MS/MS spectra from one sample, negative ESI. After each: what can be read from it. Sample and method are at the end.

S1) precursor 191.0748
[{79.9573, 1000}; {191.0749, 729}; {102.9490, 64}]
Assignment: Likely formula C8H16O3S ([M-H]-, ion C8H15O3S-). Likely class: Organic sulfonic acids and derivatives.
Candidates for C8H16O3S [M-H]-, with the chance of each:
oct-2-ene-1-sulfonic acid, CCCCCC=CCS(=O)(=O)O, p=16%
2-cyclohexylethanesulfonic acid, O=S(=O)(O)CCC1CCCCC1, p=3%
not listed, p=81%

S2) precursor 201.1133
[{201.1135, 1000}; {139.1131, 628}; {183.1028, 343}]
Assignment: Likely formula C10H18O4 ([M-H]-, ion C10H17O4-). Likely class: Fatty Acyls.
Peaks:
201.1135 C10H17O4- (precursor)
183.1028 C10H15O3- (loss of H2O)
139.1131 C9H15O- (loss of CH2O3)

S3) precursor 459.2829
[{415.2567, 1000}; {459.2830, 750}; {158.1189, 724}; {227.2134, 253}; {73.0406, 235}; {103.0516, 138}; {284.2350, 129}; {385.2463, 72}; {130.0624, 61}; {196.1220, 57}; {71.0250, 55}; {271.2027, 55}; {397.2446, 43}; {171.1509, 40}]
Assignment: Likely formula C21H40N4O7 ([M-H]-, ion C21H39N4O7-).
Peaks:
459.2830 C21H39N4O7- (precursor)
415.2567 C19H35N4O6- (loss of C2H4O)
385.2463 C18H33N4O5- (loss of C3H6O2)
284.2350 C15H30N3O2- (loss of C6H9NO5)
271.2027 C14H27N2O3- (loss of C7H12N2O4)
227.2134 C13H27N2O-
171.1509 C9H19N2O-
158.1189 C8H16NO2-
130.0624 C4H8N3O2-
103.0516 C3H7N2O2-
73.0406 C2H5N2O-
71.0250 C2H3N2O-

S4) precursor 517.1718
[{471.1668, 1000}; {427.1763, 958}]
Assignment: Composition C26H29O11-; not identified further.
Peaks:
471.1668 C25H27O9- (loss of CH2O2)
427.1763 C24H27O7- (loss of C2H2O4)

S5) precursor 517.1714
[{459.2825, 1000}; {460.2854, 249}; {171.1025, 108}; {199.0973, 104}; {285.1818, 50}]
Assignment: Composition C26H29O11-; not identified further. This scan alone may not settle the call. Some main peaks are unassigned, so the spectrum may be mixed.

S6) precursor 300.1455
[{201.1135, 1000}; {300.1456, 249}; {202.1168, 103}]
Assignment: Composition C14H22NO6-; not identified further.
Peaks:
300.1456 C14H22NO6- (precursor)
201.1135 C10H17O4- (loss of C4H5NO2)

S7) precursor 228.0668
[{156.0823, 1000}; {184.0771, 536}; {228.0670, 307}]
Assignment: Likely formula C13H11NO3 ([M-H]-, ion C13H10NO3-).
Peaks:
228.0670 C13H10NO3- (precursor)
184.0771 C12H10NO- (loss of CO2)
156.0823 C11H10N- (loss of C2O3)

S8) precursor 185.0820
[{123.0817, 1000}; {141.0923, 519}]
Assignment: Likely formula C9H14O4 ([M-H]-, ion C9H13O4-).
Peaks:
141.0923 C8H13O2- (loss of CO2)
123.0817 C8H11O- (loss of CH2O3)

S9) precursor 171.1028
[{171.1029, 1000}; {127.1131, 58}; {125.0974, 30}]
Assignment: Composition C9H15O3-; not identified further.
Peaks:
171.1029 C9H15O3- (precursor)
127.1131 C8H15O- (loss of CO2)
125.0974 C8H13O- (loss of CH2O2)

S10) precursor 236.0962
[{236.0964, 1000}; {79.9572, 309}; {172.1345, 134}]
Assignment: Likely formula C9H19NO4S ([M-H]-, ion C9H18NO4S-).
Candidates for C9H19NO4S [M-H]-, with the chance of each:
(dibutylamino)-oxomethanesulfonic acid, CCCCN(CCCC)C(=O)S(=O)(=O)O, p=11%
not listed, p=89%
Peaks:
236.0964 C9H18NO4S- (precursor)
172.1345 C9H18NO2- (loss of O2S)

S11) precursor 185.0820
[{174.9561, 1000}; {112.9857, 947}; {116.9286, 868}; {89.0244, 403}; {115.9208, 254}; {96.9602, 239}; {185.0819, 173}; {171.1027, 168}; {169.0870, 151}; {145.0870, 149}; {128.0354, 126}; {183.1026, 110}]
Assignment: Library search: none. No confident formula. Low-mass fragments fit 169.0870 C9H13O3-, 145.0870 C7H13O3-, 128.0354 C5H6NO3-, 89.0244 C3H5O3-. Commonly read as 89.0244 (lactate), though other structures fit.

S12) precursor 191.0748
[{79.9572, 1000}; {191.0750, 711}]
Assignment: Likely formula C8H16O3S ([M-H]-, ion C8H15O3S-). Likely class: Organic sulfonic acids and derivatives.
Candidates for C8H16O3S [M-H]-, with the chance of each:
oct-2-ene-1-sulfonic acid, CCCCCC=CCS(=O)(=O)O, p=16%
2-cyclohexylethanesulfonic acid, O=S(=O)(O)CCC1CCCCC1, p=3%
not listed, p=81%

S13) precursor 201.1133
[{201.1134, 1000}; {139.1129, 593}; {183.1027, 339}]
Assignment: Likely formula C10H18O4 ([M-H]-, ion C10H17O4-). Likely class: Fatty Acyls.
Peaks:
201.1134 C10H17O4- (precursor)
183.1027 C10H15O3- (loss of H2O)
139.1129 C9H15O- (loss of CH2O3)

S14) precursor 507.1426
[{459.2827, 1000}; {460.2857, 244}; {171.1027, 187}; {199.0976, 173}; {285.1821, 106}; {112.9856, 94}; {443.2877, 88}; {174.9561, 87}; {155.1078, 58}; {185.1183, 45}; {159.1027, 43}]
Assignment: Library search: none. No confident formula. Low-mass fragments fit 171.1027 C9H15O3-, 155.1078 C9H15O2-.

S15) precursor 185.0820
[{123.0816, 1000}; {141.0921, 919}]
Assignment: Likely formula C9H14O4 ([M-H]-, ion C9H13O4-).
Peaks:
141.0921 C8H13O2- (loss of CO2)
123.0816 C8H11O- (loss of CH2O3)

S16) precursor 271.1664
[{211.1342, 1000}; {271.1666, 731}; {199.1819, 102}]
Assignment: Ion formula probably C13H23N2O4-.
Peaks:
271.1666 C13H23N2O4- (precursor)
211.1342 C12H19O3- (loss of CH4N2O)
199.1819 C11H23N2O- (loss of C2O3)

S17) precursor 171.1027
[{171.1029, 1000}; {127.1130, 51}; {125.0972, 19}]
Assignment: Composition C9H15O3-; not identified further.
Peaks:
171.1029 C9H15O3- (precursor)
127.1130 C8H15O- (loss of CO2)
125.0972 C8H13O- (loss of CH2O2)

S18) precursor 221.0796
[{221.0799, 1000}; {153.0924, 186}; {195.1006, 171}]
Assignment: Likely formula C10H16O4 ([M+Na-2H]-, ion C10H14NaO4-). Another ion of the same compound would help confirm this.
Peaks:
221.0799 C10H14NaO4- (precursor)
153.0924 C9H13O2- (loss of CHNaO2)

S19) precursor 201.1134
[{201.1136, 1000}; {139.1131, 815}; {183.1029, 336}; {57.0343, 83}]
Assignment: [M-H]- of C10H18O4, probably Sebacic acid, O=C(O)CCCCCCCCC(=O)O. Likely class: Fatty Acyls.
Candidates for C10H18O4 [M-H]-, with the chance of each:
Sebacic acid, O=C(O)CCCCCCCCC(=O)O, p=82%
not listed, p=18%
Peaks:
201.1136 C10H17O4- (precursor)
183.1029 C10H15O3- (loss of H2O)
139.1131 C9H15O- (loss of CH2O3)
57.0343 C3H5O- (loss of C7H12O3)
